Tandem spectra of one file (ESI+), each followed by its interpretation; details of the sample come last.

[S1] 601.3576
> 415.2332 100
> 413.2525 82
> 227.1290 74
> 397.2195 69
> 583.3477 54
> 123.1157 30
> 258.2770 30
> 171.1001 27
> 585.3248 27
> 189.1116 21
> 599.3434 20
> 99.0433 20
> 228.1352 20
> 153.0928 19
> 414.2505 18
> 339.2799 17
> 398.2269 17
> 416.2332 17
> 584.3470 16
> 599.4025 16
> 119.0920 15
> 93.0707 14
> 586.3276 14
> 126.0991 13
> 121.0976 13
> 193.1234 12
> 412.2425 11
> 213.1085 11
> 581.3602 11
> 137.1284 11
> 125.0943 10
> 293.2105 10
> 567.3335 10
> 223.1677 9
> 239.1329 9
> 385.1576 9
Tentatively CC(C)(C)C(=O)OCC1OC(OC(=O)C(C)(C)C)C(OC(=O)C(C)(C)C)C(OC(=O)C(C)(C)C)C1OC(=O)C(C)(C)C or a related isomer (C31H52O11, [M+H]+). It comes off at 5.9 min.
Peak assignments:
585.3248: C30H49O11+
583.3477: C31H51O10+
415.2332: C21H35O8+
413.2525: C22H37O7+
397.2195: C21H33O7+
293.2105: C18H29O3+
227.1290: C12H19O4+
193.1234: C12H17O2+
189.1116: C9H17O4+
99.0433: C5H7O2+
93.0707: C7H9+

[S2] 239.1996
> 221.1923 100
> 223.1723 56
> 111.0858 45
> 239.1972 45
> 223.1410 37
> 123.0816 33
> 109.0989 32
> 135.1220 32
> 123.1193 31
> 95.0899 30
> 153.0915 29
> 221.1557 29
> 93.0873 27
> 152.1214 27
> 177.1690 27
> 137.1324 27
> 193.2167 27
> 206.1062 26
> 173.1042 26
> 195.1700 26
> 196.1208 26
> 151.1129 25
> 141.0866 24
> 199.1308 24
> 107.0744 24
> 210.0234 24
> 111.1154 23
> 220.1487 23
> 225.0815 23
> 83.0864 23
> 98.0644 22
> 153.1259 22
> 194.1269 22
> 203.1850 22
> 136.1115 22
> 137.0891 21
Tentative composition C15H27O2+. Much of the strong signal is not assigned to this ion. It comes off at 5.9 min.

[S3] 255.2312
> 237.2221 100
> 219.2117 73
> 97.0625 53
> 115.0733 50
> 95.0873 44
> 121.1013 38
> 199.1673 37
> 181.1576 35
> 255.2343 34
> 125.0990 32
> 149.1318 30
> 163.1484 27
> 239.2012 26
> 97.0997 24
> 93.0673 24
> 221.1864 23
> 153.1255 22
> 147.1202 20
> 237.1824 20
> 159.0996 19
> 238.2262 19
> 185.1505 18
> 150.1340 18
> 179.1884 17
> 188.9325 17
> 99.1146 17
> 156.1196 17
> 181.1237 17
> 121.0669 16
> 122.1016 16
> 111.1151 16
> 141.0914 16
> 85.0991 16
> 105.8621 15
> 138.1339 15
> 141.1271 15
Composition C16H31O2+; not identified further. Much of the strong signal is not assigned to this ion. It comes off at 6.0 min.

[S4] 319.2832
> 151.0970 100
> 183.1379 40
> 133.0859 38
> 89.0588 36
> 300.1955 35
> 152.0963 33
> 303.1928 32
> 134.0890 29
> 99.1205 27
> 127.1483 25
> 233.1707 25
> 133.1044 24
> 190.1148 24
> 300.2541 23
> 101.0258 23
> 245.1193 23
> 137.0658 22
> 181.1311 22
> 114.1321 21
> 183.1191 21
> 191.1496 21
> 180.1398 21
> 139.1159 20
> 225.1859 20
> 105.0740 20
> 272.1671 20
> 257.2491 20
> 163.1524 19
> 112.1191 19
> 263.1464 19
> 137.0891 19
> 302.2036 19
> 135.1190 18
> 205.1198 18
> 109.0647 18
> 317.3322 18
Tentative composition C18H39O4+. This scan alone may not settle the call. Much of the strong signal is not assigned to this ion. It comes off at 6.0 min.

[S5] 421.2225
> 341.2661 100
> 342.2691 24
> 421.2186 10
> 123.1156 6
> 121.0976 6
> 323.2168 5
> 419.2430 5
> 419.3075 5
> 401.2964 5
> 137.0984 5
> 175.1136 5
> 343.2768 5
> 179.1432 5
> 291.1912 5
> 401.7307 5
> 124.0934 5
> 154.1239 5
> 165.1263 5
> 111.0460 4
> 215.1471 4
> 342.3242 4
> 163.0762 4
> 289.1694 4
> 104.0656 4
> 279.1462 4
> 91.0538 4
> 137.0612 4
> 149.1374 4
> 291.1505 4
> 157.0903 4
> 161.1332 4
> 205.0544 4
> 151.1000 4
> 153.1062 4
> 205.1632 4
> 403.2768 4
C18H38NaO7S+; most likely C18H38O7S as [M+Na]+. No structure assigned. This scan alone may not settle the call. It comes off at 6.0 min.
Peak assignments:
421.2186: C18H38NaO7S+ (precursor)
341.2661: C18H38NaO4+
215.1471: C12H23OS+
179.1432: C12H19O+
165.1263: C11H17O+
163.0762: C10H11O2+
161.1332: C12H17+
91.0538: C7H7+
Structure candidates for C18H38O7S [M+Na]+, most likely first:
2-[2-(2-dodecoxyethoxy)ethoxy]ethyl hydrogen sulfate, CCCCCCCCCCCCOCCOCCOCCOS(=O)(=O)O 40%
other 60%

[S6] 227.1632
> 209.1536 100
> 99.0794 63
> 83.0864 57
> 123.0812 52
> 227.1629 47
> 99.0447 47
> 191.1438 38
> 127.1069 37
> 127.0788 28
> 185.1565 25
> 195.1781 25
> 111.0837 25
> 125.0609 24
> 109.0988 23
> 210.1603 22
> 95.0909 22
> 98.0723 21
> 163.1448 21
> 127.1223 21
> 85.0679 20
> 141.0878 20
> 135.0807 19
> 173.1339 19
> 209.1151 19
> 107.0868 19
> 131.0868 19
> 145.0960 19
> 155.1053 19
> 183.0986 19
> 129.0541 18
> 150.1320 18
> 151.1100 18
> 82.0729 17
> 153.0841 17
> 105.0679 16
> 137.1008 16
Composition C13H23O3+; not identified further. This scan alone may not settle the call. It comes off at 6.0 min.

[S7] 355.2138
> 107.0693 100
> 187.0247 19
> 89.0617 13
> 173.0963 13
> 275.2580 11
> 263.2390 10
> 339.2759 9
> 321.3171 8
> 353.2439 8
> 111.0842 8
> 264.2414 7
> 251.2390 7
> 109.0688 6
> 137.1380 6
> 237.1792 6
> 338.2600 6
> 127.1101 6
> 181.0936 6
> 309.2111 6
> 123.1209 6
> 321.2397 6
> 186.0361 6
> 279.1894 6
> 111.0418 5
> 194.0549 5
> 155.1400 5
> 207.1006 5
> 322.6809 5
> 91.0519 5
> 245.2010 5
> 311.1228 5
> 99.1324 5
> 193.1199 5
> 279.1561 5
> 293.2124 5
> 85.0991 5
Tentatively 2-(2-dodecoxyethoxy)ethyl hydrogen sulfate, CCCCCCCCCCCCOCCOCCOS(=O)(=O)O or a related isomer (C16H34O6S, [M+H]+). This scan alone may not settle the call. It comes off at 6.0 min.
Peak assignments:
309.2111: C15H33O4S+
275.2580: C16H35O3+
173.0963: C12H13O+
107.0693: C4H11O3+
Structure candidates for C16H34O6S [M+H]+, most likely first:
2-(2-dodecoxyethoxy)ethyl hydrogen sulfate, CCCCCCCCCCCCOCCOCCOS(=O)(=O)O 66%
other 34%

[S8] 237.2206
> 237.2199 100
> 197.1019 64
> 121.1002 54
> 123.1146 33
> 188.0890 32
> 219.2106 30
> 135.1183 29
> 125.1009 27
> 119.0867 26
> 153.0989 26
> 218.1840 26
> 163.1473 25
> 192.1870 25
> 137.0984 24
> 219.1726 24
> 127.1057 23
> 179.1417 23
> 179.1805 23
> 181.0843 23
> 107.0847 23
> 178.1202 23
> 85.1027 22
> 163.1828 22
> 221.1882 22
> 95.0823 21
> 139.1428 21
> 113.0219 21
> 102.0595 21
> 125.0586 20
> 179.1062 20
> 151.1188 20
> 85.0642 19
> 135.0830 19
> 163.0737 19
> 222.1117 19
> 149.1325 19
Tentative composition C16H29O+. Much of the strong signal is not assigned to this ion. It comes off at 6.0 min.

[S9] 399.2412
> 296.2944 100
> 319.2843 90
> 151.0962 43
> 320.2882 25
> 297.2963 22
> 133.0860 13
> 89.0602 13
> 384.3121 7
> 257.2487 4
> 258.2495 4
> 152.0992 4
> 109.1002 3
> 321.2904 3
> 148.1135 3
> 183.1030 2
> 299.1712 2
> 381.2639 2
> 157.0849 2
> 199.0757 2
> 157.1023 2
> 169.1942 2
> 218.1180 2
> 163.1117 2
C18H39O7S+; most likely C18H38O7S as [M+H]+. No structure assigned. Class: Organic sulfuric acids and derivatives. It comes off at 6.0 min.
Peak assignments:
319.2843: C18H39O4+
257.2487: C16H33O2+
151.0962: C6H15O4+
133.0860: C6H13O3+
89.0602: C4H9O2+
Structure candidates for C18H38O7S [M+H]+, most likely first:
2-[2-(2-dodecoxyethoxy)ethoxy]ethyl hydrogen sulfate, CCCCCCCCCCCCOCCOCCOCCOS(=O)(=O)O 50%
other 50%

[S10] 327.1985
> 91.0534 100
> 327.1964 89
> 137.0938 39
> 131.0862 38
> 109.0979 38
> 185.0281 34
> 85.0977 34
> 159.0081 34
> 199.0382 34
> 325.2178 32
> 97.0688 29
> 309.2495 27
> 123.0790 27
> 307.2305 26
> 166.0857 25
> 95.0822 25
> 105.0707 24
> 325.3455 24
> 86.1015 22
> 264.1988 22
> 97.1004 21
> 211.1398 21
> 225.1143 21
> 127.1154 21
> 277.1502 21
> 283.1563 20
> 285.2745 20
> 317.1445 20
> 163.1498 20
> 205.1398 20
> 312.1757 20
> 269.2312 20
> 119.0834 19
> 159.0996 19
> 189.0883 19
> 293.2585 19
Small ions: 105.0707 C8H9+, 97.1004 C7H13+. It comes off at 6.0 min.

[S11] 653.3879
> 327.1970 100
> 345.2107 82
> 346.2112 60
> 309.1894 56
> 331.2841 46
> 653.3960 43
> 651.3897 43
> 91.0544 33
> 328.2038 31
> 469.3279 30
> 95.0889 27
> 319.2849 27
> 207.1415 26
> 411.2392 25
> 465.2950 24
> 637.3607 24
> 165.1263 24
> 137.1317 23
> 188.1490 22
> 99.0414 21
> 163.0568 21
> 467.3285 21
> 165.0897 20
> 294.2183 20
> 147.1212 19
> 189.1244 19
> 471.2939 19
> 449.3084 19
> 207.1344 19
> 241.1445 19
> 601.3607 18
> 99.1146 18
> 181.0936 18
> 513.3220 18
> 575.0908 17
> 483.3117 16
Tentative composition C35H57O11+. This scan alone may not settle the call. It comes off at 6.0 min.

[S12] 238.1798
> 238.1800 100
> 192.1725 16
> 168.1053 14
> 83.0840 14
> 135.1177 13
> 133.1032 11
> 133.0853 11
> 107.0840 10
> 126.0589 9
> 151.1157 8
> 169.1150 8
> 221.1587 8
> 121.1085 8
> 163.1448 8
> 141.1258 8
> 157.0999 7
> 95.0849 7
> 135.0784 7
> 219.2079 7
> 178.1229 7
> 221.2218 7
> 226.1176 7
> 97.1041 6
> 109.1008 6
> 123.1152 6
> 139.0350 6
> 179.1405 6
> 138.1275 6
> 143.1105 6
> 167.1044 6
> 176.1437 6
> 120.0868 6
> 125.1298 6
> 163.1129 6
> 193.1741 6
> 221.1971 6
Tentative composition C14H24NO2+. It comes off at 6.1 min.

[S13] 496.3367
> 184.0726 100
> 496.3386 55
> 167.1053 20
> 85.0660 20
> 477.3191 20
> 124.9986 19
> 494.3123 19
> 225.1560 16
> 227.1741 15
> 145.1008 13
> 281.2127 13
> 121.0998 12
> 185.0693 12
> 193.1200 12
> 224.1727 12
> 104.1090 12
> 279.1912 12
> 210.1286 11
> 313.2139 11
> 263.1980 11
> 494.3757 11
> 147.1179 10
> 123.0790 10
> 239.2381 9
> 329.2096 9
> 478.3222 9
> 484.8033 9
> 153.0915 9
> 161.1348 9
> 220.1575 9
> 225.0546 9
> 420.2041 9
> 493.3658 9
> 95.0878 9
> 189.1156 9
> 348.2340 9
Tentative composition C24H51NO7P+. This scan alone may not settle the call. It comes off at 6.1 min.

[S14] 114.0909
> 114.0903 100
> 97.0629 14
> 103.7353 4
Tentative composition C6H12NO+. This scan alone may not settle the call. It comes off at 6.1 min.

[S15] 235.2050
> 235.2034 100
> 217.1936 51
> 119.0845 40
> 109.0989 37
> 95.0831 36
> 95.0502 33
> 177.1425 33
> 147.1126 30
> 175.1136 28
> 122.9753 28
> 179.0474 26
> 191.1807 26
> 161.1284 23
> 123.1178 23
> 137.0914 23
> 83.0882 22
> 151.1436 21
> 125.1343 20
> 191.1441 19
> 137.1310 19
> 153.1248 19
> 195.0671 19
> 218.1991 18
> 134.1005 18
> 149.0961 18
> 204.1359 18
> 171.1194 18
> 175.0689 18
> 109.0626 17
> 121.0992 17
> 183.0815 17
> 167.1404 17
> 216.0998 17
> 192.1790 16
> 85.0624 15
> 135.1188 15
Losses from the precursor: H2O to 217.1936. Small ions: 123.1178 C9H15+. It comes off at 6.1 min.

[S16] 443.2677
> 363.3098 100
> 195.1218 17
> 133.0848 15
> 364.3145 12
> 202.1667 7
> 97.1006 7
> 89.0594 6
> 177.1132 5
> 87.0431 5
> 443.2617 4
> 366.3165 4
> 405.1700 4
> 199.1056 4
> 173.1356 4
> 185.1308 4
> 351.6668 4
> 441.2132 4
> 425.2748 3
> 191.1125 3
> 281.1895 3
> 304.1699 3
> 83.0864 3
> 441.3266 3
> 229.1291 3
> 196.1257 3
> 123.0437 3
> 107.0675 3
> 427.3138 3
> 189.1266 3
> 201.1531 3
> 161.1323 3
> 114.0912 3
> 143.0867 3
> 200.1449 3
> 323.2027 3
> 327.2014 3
Losses from the precursor: SO3 to 363.3098. Small ions: 97.1006 C7H13+, 89.0594 C4H9O2+. It comes off at 6.1 min.

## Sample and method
Listed for the study as a whole: Homo sapiens, environmental samples
MS platform: maXis
Preparation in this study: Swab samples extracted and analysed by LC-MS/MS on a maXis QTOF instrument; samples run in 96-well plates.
This injection: material: house floor surface
Data set: Amazon skin and environmental samples
MassIVE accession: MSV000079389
